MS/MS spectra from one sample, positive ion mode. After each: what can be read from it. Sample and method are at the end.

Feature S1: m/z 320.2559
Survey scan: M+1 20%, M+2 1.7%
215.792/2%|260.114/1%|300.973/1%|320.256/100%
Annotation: Composition C18H35NNaO2+; not identified further. Another ion of the same compound would help confirm this. Eluted at 8.1 min. Collision energy 40.

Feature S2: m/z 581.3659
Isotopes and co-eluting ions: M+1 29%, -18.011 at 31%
64.978/1%|83.011/1% "C2H4NaO2+"|90.977/1%|111.042/1% "C4H8NaO2+"|127.036/1% "C4H8NaO3+"|155.068/3% "C6H12NaO3+"|171.063/2% "C6H12NaO4+"|199.094/1% "C8H16NaO4+"|243.122/2% "C10H20NaO5+"|300.969/6%|509.269/1%|581.365/100% "precursor"
Annotation: Composition C30H54NaO9+; not identified further. Class: Benzene and substituted derivatives. (p = 0.99). Eluted at 8.1 min. Collision energy 40.

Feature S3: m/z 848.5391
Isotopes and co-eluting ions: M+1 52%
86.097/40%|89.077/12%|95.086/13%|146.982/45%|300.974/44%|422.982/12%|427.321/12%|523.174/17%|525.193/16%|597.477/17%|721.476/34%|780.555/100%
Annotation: By mass alone: 95.086 C7H11+, 86.097 C5H12N+. Eluted at 8.1 min. Collision energy 40.

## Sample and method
Organism or sample type: Triticum aestivum
Instrument: Thermo Q Exactive HF-X Orbitrap
Extract: 80% methanol
Strain: Zhoumai 22
Method: positive polarity, C18
Material: grain
This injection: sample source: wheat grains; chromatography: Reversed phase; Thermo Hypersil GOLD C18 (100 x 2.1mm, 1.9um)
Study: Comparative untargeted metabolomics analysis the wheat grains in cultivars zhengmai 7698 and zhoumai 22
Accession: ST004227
